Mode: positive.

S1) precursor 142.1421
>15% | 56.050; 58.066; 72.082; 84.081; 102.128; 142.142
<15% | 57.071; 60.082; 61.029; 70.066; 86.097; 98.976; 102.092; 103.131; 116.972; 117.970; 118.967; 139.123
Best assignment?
Ion formula C8H17N2+; adduct and structure open. The selected precursor is its M+1 isotope peak. The spectrum may be mixed. Observed at 0.7 min. Collision energy 30.

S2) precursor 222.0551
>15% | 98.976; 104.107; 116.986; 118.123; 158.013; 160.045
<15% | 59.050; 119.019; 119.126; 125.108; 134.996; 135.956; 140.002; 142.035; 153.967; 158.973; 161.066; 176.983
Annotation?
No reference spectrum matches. No confident formula. The spectrum may be mixed. Observed at 0.8 min. Collision energy 30.

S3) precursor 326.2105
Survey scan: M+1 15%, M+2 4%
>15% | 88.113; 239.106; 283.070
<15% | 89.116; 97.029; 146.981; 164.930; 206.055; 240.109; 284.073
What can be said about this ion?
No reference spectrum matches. Candidate ion formulas, none certain: C21H28NO2+ (32% of fragment height). Low-mass fragments fit 88.113 C5H14N+. Observed at 0.9 min. Collision energy 30.

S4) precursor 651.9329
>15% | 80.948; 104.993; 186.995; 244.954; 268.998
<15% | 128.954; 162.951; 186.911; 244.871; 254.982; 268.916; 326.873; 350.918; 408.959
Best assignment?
Likely inorganic or metal-containing ion. Observed at 1.0 min. Collision energy 30.

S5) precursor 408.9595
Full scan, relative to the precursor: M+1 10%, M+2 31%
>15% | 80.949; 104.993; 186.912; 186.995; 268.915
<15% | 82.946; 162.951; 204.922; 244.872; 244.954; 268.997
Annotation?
Reads as salt cluster ion (C8H12O8ClNa6+). Observed at 1.1 min. Collision energy 30.

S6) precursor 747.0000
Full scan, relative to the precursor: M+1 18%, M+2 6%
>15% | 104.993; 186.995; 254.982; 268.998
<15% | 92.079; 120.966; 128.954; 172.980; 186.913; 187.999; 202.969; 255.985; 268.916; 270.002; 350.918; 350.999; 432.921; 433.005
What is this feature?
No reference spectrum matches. No confident formula. Observed at 1.1 min. Collision energy 30.

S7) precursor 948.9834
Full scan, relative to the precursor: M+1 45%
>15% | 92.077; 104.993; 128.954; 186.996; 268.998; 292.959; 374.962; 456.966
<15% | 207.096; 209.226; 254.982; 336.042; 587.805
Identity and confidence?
Reads as salt cluster ion (C18H29N2O25Na12+). Observed at 1.1 min. Collision energy 30.

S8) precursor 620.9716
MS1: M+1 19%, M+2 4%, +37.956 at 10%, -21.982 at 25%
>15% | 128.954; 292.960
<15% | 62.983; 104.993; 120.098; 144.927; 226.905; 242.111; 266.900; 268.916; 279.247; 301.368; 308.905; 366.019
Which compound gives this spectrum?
Likely inorganic or metal-containing ion. Observed at 1.2 min. Collision energy 30.

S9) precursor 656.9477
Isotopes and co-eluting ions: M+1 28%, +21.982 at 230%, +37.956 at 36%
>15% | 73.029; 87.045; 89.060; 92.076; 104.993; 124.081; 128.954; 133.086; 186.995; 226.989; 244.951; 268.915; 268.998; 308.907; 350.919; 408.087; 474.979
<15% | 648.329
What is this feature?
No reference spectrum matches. No confident formula. Low-mass fragments fit 89.060 C4H9O2+, 87.045 C4H7O2+. Commonly read as 89.060 (polyethylene glycol unit), though other structures fit. Observed at 1.2 min. Collision energy 30.

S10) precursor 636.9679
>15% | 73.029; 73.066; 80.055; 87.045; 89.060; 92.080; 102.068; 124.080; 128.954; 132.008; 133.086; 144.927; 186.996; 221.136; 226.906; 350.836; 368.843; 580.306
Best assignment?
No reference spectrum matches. No confident formula. Low-mass fragments fit 133.086 C6H13O3+, 89.060 C4H9O2+, 87.045 C4H7O2+. Commonly read as 133.086 (polyethylene glycol unit), 89.060 (polyethylene glycol unit), though other structures fit. The spectrum may be mixed. Observed at 1.2 min. Collision energy 30.

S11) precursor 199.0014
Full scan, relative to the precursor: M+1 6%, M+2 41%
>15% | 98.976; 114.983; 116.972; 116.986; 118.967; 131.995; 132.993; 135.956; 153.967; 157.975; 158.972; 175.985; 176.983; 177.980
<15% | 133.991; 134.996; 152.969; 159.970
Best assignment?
Likely inorganic or metal-containing ion. Observed at 1.5 min. Collision energy 30.

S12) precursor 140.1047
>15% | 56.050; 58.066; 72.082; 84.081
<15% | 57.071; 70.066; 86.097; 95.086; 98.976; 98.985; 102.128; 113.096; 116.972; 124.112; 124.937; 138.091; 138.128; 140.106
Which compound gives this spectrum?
Tentative composition C6H15NNaO+. The spectrum may be mixed. Observed at 1.5 min. Collision energy 30.
Peak assignments: 56.050 = C3H6N+ (C3H9NaO lost); 57.071 = C4H9+ (C2H6NNaO lost); 58.066 = C3H8N+ (C3H7NaO lost); 70.066 = C4H8N+ (C2H7NaO lost); 72.082 = C4H10N+ (C2H5NaO lost); 84.081 = C5H10N+ (CH5NaO lost); 86.097 = C5H12N+ (CH3NaO lost); 140.106 = precursor
Structure candidates for C6H15NO [M+Na]+, most likely first: 15% N,N-Diethylethanolamine, CCN(CC)CCO; 85% something else

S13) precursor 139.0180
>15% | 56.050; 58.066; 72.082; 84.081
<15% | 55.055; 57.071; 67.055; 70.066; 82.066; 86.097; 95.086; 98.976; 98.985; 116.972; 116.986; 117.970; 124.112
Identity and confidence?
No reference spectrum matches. No confident formula. The spectrum may be mixed. Observed at 1.7 min. Collision energy 30.

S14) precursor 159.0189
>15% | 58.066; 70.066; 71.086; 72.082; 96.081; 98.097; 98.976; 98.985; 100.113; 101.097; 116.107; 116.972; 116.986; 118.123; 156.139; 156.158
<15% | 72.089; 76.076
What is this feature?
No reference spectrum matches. No confident formula. The spectrum may be mixed. Observed at 1.8 min. Collision energy 30.

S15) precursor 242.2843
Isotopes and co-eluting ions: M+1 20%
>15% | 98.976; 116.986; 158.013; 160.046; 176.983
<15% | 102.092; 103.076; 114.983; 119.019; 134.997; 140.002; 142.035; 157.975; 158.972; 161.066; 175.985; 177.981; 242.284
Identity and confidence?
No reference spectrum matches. No confident formula. Observed at 2.0 min. Collision energy 30.

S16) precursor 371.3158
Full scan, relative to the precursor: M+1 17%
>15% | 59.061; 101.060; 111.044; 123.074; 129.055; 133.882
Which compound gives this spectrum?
Tentatively Dioctyl adipate, CCCCCCCCOC(=O)CCCCC(=O)OCCCCCCCC or a related isomer (C22H42O4, [M+H]+). Observed at 2.1 min. Collision energy 30.
Peak assignments: 101.060 = C5H9O2+; 111.044 = C6H7O2+; 129.055 = C6H9O3+
Structure candidates for C22H42O4 [M+H]+, most likely first: 30% Di(2-ethylhexyl) adipate, CCCCC(CC)COC(=O)CCCCC(=O)OCC(CC)CCCC; 10% Dioctyl adipate, CCCCCCCCOC(=O)CCCCC(=O)OCCCCCCCC; 60% something else

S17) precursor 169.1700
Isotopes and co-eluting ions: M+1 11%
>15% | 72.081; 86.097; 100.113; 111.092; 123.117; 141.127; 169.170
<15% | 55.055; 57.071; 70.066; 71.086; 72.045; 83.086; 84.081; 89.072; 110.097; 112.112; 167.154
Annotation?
Tentative composition C10H21N2+. Observed at 2.9 min. Collision energy 30.
Peak assignments: 55.055 = C4H7+; 57.071 = C4H9+; 70.066 = C4H8N+ (C6H13N lost); 71.086 = C5H11+ (C5H10N2 lost); 72.081 = C4H10N+ (C6H11N lost); 83.086 = C6H11+ (C4H10N2 lost); 84.081 = C5H10N+ (C5H11N lost); 86.097 = C5H12N+ (C5H9N lost); 100.113 = C6H14N+ (C4H7N lost); 110.097 = C7H12N+ (C3H9N lost); 111.092 = C6H11N2+ (C4H10 lost); 112.112 = C7H14N+ (C3H7N lost); 123.117 = C9H15+ (CH6N2 lost); 169.170 = precursor

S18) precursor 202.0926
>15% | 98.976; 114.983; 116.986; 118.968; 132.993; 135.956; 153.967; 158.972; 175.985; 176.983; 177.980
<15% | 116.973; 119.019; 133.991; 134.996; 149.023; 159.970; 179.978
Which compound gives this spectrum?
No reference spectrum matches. No confident formula. The spectrum may be mixed. Observed at 4.3 min. Collision energy 30.

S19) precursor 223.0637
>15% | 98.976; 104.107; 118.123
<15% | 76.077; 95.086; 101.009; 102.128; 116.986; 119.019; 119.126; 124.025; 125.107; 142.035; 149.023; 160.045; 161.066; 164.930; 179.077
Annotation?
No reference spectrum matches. No confident formula. The spectrum may be mixed. Observed at 4.5 min. Collision energy 30.

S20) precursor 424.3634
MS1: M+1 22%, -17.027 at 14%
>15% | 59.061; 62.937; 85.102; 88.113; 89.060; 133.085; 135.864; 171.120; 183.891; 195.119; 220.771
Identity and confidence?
Tentative composition C22H50NO6+. Observed at 4.5 min. Collision energy 30.
Peak assignments: 85.102 = C6H13+

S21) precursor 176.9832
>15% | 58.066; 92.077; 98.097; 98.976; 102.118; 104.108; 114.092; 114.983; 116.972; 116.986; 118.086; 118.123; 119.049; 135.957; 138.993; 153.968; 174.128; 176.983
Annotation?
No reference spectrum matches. No confident formula. The spectrum may be mixed. Observed at 4.6 min. Collision energy 30.

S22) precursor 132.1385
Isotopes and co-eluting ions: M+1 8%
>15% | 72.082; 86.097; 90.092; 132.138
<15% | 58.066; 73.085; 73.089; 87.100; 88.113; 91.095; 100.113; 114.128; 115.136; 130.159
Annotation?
C7H18NO+; most likely C7H17NO as [M+H]+. No structure assigned. Observed at 4.6 min. Collision energy 30.
Peak assignments: 58.066 = C3H8N+ (C4H10O lost); 72.082 = C4H10N+ (C3H8O lost); 86.097 = C5H12N+ (C2H6O lost); 88.113 = C5H14N+ (C2H4O lost); 90.092 = C4H12NO+ (C3H6 lost); 100.113 = C6H14N+ (CH4O lost); 114.128 = C7H16N+ (H2O lost); 132.138 = precursor
Structure candidates for C7H17NO [M+H]+, most likely first: 13% N-methyl-N-propylpropan-1-amine oxide, CCC[N+](C)([O-])CCC (in silico); 87% something else

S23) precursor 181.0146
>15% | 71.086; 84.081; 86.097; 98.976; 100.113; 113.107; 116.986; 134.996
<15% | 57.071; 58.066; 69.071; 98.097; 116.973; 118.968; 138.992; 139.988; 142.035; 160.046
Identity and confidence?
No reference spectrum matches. No confident formula. The spectrum may be mixed. Observed at 4.7 min. Collision energy 30.

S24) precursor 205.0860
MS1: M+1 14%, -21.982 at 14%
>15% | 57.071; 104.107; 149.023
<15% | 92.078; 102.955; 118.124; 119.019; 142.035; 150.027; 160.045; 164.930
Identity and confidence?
Tentative composition C12H13O3+. Observed at 4.9 min. Collision energy 30.
Peak assignments: 57.071 = C4H9+; 149.023 = C8H5O3+ (C4H8 lost)
Structure candidates for C12H14O4 [M+H-H2O]+, most likely first: 30% Diethyl phthalate, CCOC(=O)c1ccccc1C(=O)OCC; 5% Monobutyl phthalate, CCCCOC(=O)c1ccccc1C(=O)O; 65% something else

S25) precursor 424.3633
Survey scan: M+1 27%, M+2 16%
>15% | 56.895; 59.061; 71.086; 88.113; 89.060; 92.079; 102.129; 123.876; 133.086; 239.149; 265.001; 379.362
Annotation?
Tentative composition C22H50NO6+. Observed at 5.8 min. Collision energy 30.
Peak assignments: 71.086 = C5H11+; 239.149 = C10H23O6+

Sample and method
Sample origin: Homo sapiens
Instrument: Thermo Q Exactive Orbitrap
Study design: Untargeted lipidomics of three human cell types (THP1, K562 and mobilized peripheral blood CD34+ cells) at baseline, focusing on phospholipids relevant to endosomal antiviral immunity. The design compares cell types, each with three replicates, in both ionisation polarities.
This injection: material: cultured cells; strain: K562; genotype: IFITM3 overexpression; chromatography: Reversed phase; ACQUITY UPLC HSS T3 (150 x 2.1mm,1.8um); group: K562 Oe-IFITM3
Study: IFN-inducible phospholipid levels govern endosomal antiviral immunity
